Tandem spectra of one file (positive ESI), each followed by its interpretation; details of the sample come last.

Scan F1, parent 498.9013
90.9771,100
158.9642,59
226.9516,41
Probably not a sample metabolite as such: salt cluster ion, C7H3O10F6Na6+. Estimated probability 0.96. tR 13.7 min.

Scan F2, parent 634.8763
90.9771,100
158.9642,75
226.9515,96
Reads as inorganic or metal-containing ion. Estimated probability 0.80. tR 13.7 min.

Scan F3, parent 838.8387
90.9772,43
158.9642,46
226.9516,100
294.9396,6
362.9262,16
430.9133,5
Probably not a sample metabolite as such: salt cluster ion, C12H8O20F6Na11+. This scan alone may not settle the call. Estimated probability 0.88. tR 13.7 min.

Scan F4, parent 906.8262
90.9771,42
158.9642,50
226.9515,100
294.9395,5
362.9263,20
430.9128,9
Probably not a sample metabolite as such: salt cluster ion, C13H9O22F6Na12+. This scan alone may not settle the call. Estimated probability 0.70. tR 13.7 min.

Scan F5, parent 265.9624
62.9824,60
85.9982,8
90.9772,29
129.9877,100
Reads as inorganic or metal-containing ion. Estimated probability 0.80. tR 13.7 min.

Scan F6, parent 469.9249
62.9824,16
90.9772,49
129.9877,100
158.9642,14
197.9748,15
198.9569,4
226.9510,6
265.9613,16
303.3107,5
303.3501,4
Reads as inorganic or metal-containing ion. Estimated probability 0.80. tR 13.7 min.

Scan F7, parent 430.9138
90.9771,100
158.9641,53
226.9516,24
Probably not a sample metabolite as such: salt cluster ion, C6H6O12Na7+. Estimated probability 0.84. tR 13.7 min.

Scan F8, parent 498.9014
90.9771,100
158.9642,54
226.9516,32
Probably not a sample metabolite as such: salt cluster ion, C7H3O10F6Na6+. Estimated probability 0.96. tR 13.7 min.

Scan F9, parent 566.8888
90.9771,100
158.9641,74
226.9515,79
Reads as inorganic or metal-containing ion. Estimated probability 0.80. tR 13.8 min.

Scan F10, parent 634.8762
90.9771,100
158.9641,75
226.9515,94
Reads as inorganic or metal-containing ion. Estimated probability 0.80. tR 13.8 min.

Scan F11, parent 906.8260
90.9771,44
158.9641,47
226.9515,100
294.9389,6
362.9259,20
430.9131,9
Probably not a sample metabolite as such: salt cluster ion, C13H13O26Na14+. This scan alone may not settle the call. Estimated probability 0.88. tR 13.8 min.

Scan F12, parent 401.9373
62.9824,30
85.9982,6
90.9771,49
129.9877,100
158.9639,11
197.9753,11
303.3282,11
Reads as inorganic or metal-containing ion. Estimated probability 0.80. tR 13.8 min.

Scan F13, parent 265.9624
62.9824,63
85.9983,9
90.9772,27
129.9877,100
Reads as inorganic or metal-containing ion. Estimated probability 0.80. tR 13.8 min.

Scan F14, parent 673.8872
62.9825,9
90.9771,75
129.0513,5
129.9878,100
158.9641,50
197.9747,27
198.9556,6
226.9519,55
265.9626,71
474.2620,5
Reads as inorganic or metal-containing ion. Estimated probability 0.80. tR 13.8 min.

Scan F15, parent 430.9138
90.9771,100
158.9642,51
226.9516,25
Probably not a sample metabolite as such: salt cluster ion, C6H6O12Na7+. Estimated probability 0.84. tR 13.8 min.

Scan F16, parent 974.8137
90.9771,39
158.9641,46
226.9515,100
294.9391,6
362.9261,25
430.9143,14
Probably not a sample metabolite as such: salt cluster ion, C14H10O24F6Na13+. Estimated probability 0.88. tR 13.9 min.

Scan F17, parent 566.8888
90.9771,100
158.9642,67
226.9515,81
Reads as inorganic or metal-containing ion. Estimated probability 0.80. tR 13.9 min.

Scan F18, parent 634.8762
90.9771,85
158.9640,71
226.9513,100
Reads as inorganic or metal-containing ion. Estimated probability 0.80. tR 13.9 min.

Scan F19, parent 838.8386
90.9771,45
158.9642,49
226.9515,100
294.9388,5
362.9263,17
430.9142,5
Probably not a sample metabolite as such: salt cluster ion, C12H8O20F6Na11+. This scan alone may not settle the call. Estimated probability 0.88. tR 13.9 min.

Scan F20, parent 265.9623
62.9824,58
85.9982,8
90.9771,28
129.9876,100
Reads as inorganic or metal-containing ion. Estimated probability 0.80. tR 13.9 min.

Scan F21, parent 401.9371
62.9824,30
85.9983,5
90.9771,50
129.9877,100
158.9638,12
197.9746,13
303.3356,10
Reads as inorganic or metal-containing ion. Estimated probability 0.80. tR 13.9 min.

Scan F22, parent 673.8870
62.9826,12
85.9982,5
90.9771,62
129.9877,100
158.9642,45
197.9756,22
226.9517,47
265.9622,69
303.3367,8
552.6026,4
Reads as inorganic or metal-containing ion. Estimated probability 0.80. tR 13.9 min.

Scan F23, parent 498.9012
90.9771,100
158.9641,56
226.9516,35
Probably not a sample metabolite as such: salt cluster ion, C7H3O10F6Na6+. Estimated probability 0.96. tR 13.9 min.

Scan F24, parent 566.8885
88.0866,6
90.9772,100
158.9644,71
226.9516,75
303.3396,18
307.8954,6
Reads as inorganic or metal-containing ion. Estimated probability 0.80. tR 14.0 min.

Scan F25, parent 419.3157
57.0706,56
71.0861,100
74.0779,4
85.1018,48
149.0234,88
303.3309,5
C26H43O4+; most likely C26H42O4 as [M+H]+. No structure assigned. Likely class: Benzene and substituted derivatives. Estimated probability 0.97. tR 14.0 min.
Fragment ions: 57.0706: C4H9+ | 71.0861: C5H11+ | 85.1018: C6H13+ | 149.0234: C8H5O3+
Ranked candidates for C26H42O4 [M+H]+: Diisononyl phthalate, CC(C)CCCCCCOC(=O)c1ccccc1C(=O)OCCCCCCC(C)C 30% | Bis(3,5,5-trimethylhexyl) phthalate, CC(CCOC(=O)c1ccccc1C(=O)OCCC(C)CC(C)(C)C)CC(C)(C)C 5% | bis(2,4-dimethylheptyl) benzene-1,2-dicarboxylate, CCCC(C)CC(C)COC(=O)c1ccccc1C(=O)OCC(C)CC(C)CCC 3% | not listed 62%

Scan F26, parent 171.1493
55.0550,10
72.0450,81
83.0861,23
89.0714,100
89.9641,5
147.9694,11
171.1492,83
C9H19N2O+; most likely C9H18N2O as [M+H]+. No structure assigned. Estimated probability 0.89. tR 14.0 min.
Fragment ions: 55.0550: C4H7+ | 72.0450: C3H6NO+ | 83.0861: C6H11+ | 89.0714: C3H9N2O+ | 171.1492: precursor
Ranked candidates for C9H18N2O [M+H]+: 3-Cyclohexyl-1,1-dimethylurea, CN(C)C(=O)NC1CCCCC1 15% | not listed 85%

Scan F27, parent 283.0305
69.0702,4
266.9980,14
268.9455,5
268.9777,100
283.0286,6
Reads as inorganic or metal-containing ion. This scan alone may not settle the call. Estimated probability 0.78. tR 14.1 min.

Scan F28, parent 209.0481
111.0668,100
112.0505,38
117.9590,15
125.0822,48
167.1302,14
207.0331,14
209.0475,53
Reads as siloxane background ion. This scan alone may not settle the call. Estimated probability 0.93. tR 14.1 min.

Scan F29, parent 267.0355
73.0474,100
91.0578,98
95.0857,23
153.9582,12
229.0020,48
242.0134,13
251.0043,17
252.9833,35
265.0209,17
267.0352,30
Reads as metal adduct ion. This scan alone may not settle the call. Estimated probability 0.95. tR 14.1 min.

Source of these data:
Mass spectrometer: Q Exactive HF
Preparation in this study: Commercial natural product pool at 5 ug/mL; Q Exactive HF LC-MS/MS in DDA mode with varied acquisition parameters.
Dose: 5 ug/mL
Material: commercial natural products pool
Method: DDA, Top 5
Project: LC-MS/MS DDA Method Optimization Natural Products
Tags: Natural compounds, Parameters, DDA
Accession: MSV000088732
